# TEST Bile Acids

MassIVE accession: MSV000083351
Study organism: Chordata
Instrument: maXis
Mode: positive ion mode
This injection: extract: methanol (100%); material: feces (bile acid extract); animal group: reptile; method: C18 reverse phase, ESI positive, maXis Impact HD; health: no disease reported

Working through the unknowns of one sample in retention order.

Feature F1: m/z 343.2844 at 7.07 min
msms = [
    (95.086,100,"C7H11+"),
    (97.101,14,"C7H13+"),
    (105.070,11,"C8H9+"),
    (107.087,33),
    (109.102,56,"C8H13+"),
    (110.107,12),
    (111.120,9),
    (119.086,30,"C9H11+"),
    (121.100,25),
    (123.081,53,"C8H11O+"),
    (127.112,12,"C8H15O+"),
    (133.101,12,"C10H13+"),
    (135.118,40),
    (137.097,84,"C9H13O+"),
    (138.097,9),
    (139.112,24,"C9H15O+"),
    (141.129,10),
    (149.097,9,"C10H13O+ loss of C10H26O3"),
    (149.129,11),
    (153.123,11),
    (155.113,12),
    (169.123,10,"C10H17O2+ loss of C10H22O2"),
    (173.133,9,"C13H17+ loss of C7H22O4"),
    (173.153,9,"C10H21O2+ loss of C10H18O2"),
    (181.157,17),
    (183.136,34),
    (184.072,14),
    (187.134,12),
    (201.147,14),
    (203.127,10,"C10H19O4+ loss of C10H20"),
    (233.225,9),
    (243.207,16),
    (251.240,12),
    (261.222,14,"C18H29O+ loss of C2H10O3"),
    (264.267,11),
    (279.234,34)
]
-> Best ion formula, uncertain: C20H39O4+. Estimated probability 0.51.

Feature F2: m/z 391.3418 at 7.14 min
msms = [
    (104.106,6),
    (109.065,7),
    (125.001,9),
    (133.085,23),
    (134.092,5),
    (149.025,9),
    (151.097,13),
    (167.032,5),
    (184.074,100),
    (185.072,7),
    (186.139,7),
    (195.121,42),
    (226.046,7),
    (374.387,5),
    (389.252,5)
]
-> Fragments with one fitting formula: 151.097 C6H15O4+, 109.065 C7H9O+.

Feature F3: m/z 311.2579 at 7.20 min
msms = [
    (95.086,24,"C7H11+"),
    (97.067,6),
    (105.071,8),
    (107.086,28,"C8H11+"),
    (109.102,40,"C8H13+"),
    (111.078,7),
    (119.086,13,"C9H11+ loss of C10H24O3"),
    (121.102,21),
    (123.120,12),
    (131.086,9,"C10H11+ loss of C9H24O3"),
    (135.083,6),
    (135.118,24),
    (137.097,7,"C9H13O+ loss of C10H22O2"),
    (137.135,6),
    (139.113,6),
    (141.131,10),
    (145.101,6,"C11H13+ loss of C8H22O3"),
    (149.095,12),
    (149.133,11,"C11H17+ loss of C8H18O3"),
    (153.127,92,"C10H17O+ loss of C9H18O2"),
    (154.130,9),
    (159.118,13,"C12H15+ loss of C7H20O3"),
    (169.124,9),
    (169.158,18,"C11H21O+ loss of C8H14O2"),
    (170.162,6),
    (181.159,8,"C12H21O+ loss of C7H14O2"),
    (183.139,100,"C11H19O2+ loss of C8H16O"),
    (184.143,8),
    (187.146,6),
    (195.174,8,"C13H23O+ loss of C6H12O2"),
    (233.226,19,"C17H29+ loss of C2H6O3"),
    (243.211,7,"C18H27+ loss of CH8O3"),
    (251.239,26),
    (252.238,7),
    (261.219,16),
    (279.233,13,"C18H31O2+ loss of CH4O")
]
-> Best ion formula, uncertain: C19H35O3+. The call may need more than this one scan. Estimated probability 0.54.

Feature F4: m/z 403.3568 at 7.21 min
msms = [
    (95.086,11,"C7H11+"),
    (105.070,16,"C8H9+"),
    (107.086,9,"C8H11+"),
    (109.101,14,"C8H13+"),
    (121.101,13,"C9H13+"),
    (123.080,8,"C8H11O+"),
    (123.119,10),
    (131.086,8,"C10H11+"),
    (133.102,18,"C10H13+"),
    (135.118,15),
    (145.102,26,"C11H13+"),
    (147.116,13),
    (149.133,17,"C11H17+"),
    (157.101,10,"C12H13+"),
    (159.117,51,"C12H15+"),
    (161.131,14),
    (163.111,8,"C11H15O+"),
    (163.149,13),
    (173.134,11),
    (175.112,8,"C12H15O+"),
    (175.147,9),
    (184.072,14),
    (185.133,11,"C14H17+"),
    (187.149,14,"C14H19+"),
    (199.149,12,"C15H19+"),
    (201.164,12,"C15H21+"),
    (213.164,21,"C16H21+ loss of C11H26O2"),
    (227.180,9),
    (233.225,9),
    (241.198,11),
    (247.242,8,"C18H31+ loss of C9H16O2"),
    (255.210,13),
    (367.335,44),
    (368.339,9),
    (385.347,100,"C27H45O+ loss of H2O"),
    (386.348,27)
]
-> Likely formula C27H46O2 ([M+H]+, ion C27H47O2+). Likely class: Steroids and steroid derivatives. Estimated probability 0.86.
Chance of each structure for C27H46O2 [M+H]+: CC(C)CCCC(C)C1CCC2C3CC4OC45CC(O)CCC5(C)C3CCC12C (14%) | 4beta-hydroxy-cholesterol (LMST01010014), CC(C)CCCC(C)C1CCC2C3CC=C4C(O)C(O)CCC4(C)C3CCC12C (11%) | CC(C)CCCC(C)C1CCC2C3CC(O)C4(C)CC(O)CCC4=C3CCC12C (8%) | 5Alpha-Cholestan-3Beta-Ol-6-One, CC(C)CCCC(C)C1CCC2C3CC(=O)C4CC(O)CCC4(C)C3CCC12C (6%) | CC(C)CCCC(C)C1CCC2C3CC=C4CC(O)CCC4(C)C3C(O)CC12C (5%) | other (56%)

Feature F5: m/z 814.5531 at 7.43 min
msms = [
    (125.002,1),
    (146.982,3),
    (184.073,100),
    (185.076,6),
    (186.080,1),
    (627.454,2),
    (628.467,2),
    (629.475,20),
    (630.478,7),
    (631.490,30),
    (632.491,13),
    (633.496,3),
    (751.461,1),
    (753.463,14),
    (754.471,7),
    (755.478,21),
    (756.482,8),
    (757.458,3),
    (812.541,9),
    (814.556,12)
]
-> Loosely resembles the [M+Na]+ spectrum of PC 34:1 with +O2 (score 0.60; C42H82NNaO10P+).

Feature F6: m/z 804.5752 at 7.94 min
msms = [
    (184.074,54),
    (185.078,3),
    (365.320,1),
    (383.331,3),
    (384.333,1),
    (401.342,100,"C27H45O2+"),
    (402.345,40),
    (403.349,8),
    (404.351,1),
    (617.476,2),
    (618.480,2),
    (619.485,1),
    (741.469,1),
    (742.472,1),
    (743.476,1),
    (804.576,2,"C43H83NO10P+ (precursor)")
]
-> Tentatively the lipid PS 37:1 (C43H82NO10P, [M+H]+). Estimated probability 0.68.

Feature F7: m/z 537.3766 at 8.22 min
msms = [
    (104.108,1),
    (110.062,1),
    (133.098,1),
    (137.132,1,"C10H17+"),
    (184.074,2),
    (189.115,1),
    (193.056,1),
    (195.104,1),
    (225.110,21,"C10H18NaO4+"),
    (240.236,1),
    (249.175,1),
    (252.272,1),
    (256.272,2),
    (259.153,2,"C13H23O5+"),
    (264.268,2),
    (277.147,1),
    (281.137,5,"C13H22NaO5+"),
    (281.297,1),
    (282.129,2),
    (282.279,5),
    (283.149,1),
    (283.283,1),
    (313.272,2),
    (362.203,1),
    (480.466,1),
    (491.406,1),
    (495.302,8),
    (496.312,3),
    (535.361,1),
    (537.378,100,"C29H54NaO7+ (precursor)")
]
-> Best ion formula, uncertain: C29H54NaO7+. A better scan would help confirm this. Estimated probability 0.75.

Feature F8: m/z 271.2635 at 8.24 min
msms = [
    (95.085,7,"C7H11+ loss of C10H24O2"),
    (97.066,4,"C6H9O+ loss of C11H26O"),
    (97.101,7,"C7H13+ loss of C10H22O2"),
    (103.077,25),
    (104.078,2),
    (107.085,5,"C8H11+ loss of C9H24O2"),
    (109.102,3,"C8H13+ loss of C9H22O2"),
    (111.078,4),
    (115.075,2,"C6H11O2+ loss of C11H24"),
    (117.092,16,"C6H13O2+ loss of C11H22"),
    (121.098,5),
    (125.097,2,"C8H13O+ loss of C9H22O"),
    (131.106,13,"C7H15O2+ loss of C10H20"),
    (135.118,8),
    (139.114,3),
    (145.120,4),
    (148.088,2),
    (149.133,3,"C11H17+ loss of C6H18O2"),
    (150.132,2),
    (157.156,2),
    (159.114,2),
    (159.134,2),
    (163.146,2),
    (164.158,2),
    (167.142,2),
    (173.150,2),
    (187.169,5,"C11H23O2+ loss of C6H12"),
    (195.174,3),
    (201.182,2),
    (215.202,3),
    (219.214,3),
    (220.213,3),
    (229.220,2),
    (237.225,2),
    (254.258,2),
    (271.264,100,"C17H35O2+ (precursor)")
]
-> [M+H]+ of C17H34O2; a weak lead is Methyl hexadecanoate, CCCCCCCCCCCCCCCC(=O)OC or something close to it. Likely class: Fatty Acyls. Estimated probability 0.58.
Chance of each structure for C17H34O2 [M+H]+: Methyl hexadecanoate, CCCCCCCCCCCCCCCC(=O)OC (58%) | other (42%)

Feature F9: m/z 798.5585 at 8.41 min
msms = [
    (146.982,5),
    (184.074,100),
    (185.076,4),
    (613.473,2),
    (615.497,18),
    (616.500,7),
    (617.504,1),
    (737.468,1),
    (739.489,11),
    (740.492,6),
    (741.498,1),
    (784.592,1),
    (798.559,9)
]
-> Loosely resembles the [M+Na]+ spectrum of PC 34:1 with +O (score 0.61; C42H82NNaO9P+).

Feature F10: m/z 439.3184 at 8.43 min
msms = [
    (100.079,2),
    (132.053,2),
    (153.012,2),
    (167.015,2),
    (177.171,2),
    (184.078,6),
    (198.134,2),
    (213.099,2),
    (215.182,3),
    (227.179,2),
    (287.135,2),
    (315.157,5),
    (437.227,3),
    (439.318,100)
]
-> Best ion formula, uncertain: C27H44NaO3+. This ion alone may not settle the call.

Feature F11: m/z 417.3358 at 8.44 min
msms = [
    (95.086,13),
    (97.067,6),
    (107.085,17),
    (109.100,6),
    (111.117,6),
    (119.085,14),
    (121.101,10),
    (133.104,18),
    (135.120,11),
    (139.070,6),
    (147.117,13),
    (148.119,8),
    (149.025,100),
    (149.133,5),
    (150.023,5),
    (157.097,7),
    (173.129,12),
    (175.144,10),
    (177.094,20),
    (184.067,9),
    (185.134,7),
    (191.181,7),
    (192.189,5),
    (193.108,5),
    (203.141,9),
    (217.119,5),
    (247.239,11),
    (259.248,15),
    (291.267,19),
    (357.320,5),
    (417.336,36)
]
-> Composition C27H45O3+; not identified further. Much of the strong signal is not assigned to this ion.

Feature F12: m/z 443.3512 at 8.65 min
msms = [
    (95.086,7,"C7H11+"),
    (107.089,3),
    (109.104,5),
    (117.070,2),
    (119.051,2),
    (121.067,2),
    (123.113,3),
    (135.079,3),
    (135.118,6,"C10H15+"),
    (137.104,2),
    (143.084,2),
    (145.101,3),
    (147.120,2),
    (149.093,2),
    (158.107,5),
    (159.116,3),
    (161.095,3),
    (163.146,3),
    (179.178,3),
    (183.120,3),
    (184.071,3),
    (191.181,2),
    (195.129,2),
    (203.108,2),
    (217.121,2),
    (231.216,2),
    (247.240,5),
    (275.244,3),
    (361.291,2),
    (365.307,2),
    (369.316,100,"C26H41O+ loss of C3H6O2"),
    (370.318,18),
    (383.334,4),
    (441.322,2),
    (441.377,2),
    (443.352,43,"C29H47O3+ (precursor)")
]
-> Likely formula C29H46O3 ([M+H]+, ion C29H47O3+). Estimated probability 0.75.
Chance of each structure for C29H46O3 [M+H]+: 7-Oxocholesteryl acetate, CC(=O)OC1CCC2(C)C(=CC(=O)C3C2CCC2(C)C(C(C)CCCC(C)C)CCC32)C1 (11%) | CC=CC(OC(=O)CC)C(C)C1CCC2C3CC(OC)C45CC4CCC5(C)C3CCC12C (6%) | CC(=O)OC1CCC2(C)C(=CCC3C2CCC2(C)C(C(C)CCCC(C)C)CCC32)C1=O (5%) | other (78%)

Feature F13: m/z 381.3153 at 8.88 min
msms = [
    (95.088,4),
    (107.086,5,"C8H11+"),
    (109.105,5),
    (121.064,7,"C8H9O+"),
    (132.055,4),
    (133.065,4,"C9H9O+"),
    (135.080,4,"C9H11O+"),
    (145.066,5),
    (145.100,4),
    (147.081,32,"C10H11O+"),
    (149.137,5),
    (159.083,12),
    (161.094,7),
    (171.084,5),
    (173.097,21,"C12H13O+"),
    (175.111,5),
    (184.074,11),
    (185.099,3),
    (197.135,4),
    (199.113,9),
    (199.148,9,"C15H19+ loss of C12H22O"),
    (201.130,13),
    (213.129,10,"C15H17O+ loss of C12H24"),
    (215.144,12,"C15H19O+ loss of C12H22"),
    (219.213,4),
    (227.143,50,"C16H19O+ loss of C11H22"),
    (228.154,16),
    (229.155,8),
    (237.158,4),
    (241.158,13,"C17H21O+ loss of C10H20"),
    (242.161,4),
    (255.180,5),
    (268.177,4),
    (269.190,24,"C19H25O+ loss of C8H16"),
    (283.207,5),
    (381.314,100,"C27H41O+ (precursor)")
]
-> Best ion formula, uncertain: C27H41O+. The call may need more than this one scan. Estimated probability 0.52.

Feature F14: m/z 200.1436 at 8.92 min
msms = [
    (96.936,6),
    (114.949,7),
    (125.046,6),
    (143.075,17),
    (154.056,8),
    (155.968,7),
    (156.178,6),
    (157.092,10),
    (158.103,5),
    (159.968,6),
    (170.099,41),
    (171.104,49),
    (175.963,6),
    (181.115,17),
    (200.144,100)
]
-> Best ion formula, uncertain: C14H18N+. The call may need more than this one scan.

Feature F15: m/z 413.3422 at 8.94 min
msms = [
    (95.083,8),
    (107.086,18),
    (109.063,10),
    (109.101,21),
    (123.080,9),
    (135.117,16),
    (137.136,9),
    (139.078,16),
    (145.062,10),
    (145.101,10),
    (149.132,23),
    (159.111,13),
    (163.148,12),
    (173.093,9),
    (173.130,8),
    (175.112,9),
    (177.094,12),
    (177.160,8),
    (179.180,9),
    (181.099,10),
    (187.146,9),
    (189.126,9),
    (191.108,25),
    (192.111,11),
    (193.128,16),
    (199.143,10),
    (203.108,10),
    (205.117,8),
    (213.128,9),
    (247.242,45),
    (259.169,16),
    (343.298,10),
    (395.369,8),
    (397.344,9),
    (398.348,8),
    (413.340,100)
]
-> Best ion formula, uncertain: C28H45O2+.

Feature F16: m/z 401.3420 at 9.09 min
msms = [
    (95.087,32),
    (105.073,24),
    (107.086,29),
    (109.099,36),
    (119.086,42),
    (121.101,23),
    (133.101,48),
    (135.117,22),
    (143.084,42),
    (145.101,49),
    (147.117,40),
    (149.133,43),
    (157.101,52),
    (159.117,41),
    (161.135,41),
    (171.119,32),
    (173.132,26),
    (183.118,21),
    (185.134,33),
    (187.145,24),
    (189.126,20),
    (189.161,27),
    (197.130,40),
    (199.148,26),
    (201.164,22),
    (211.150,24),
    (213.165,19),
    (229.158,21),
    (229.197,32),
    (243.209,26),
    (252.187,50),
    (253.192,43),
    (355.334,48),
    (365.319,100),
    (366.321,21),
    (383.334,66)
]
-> Composition C27H45O2+; not identified further.
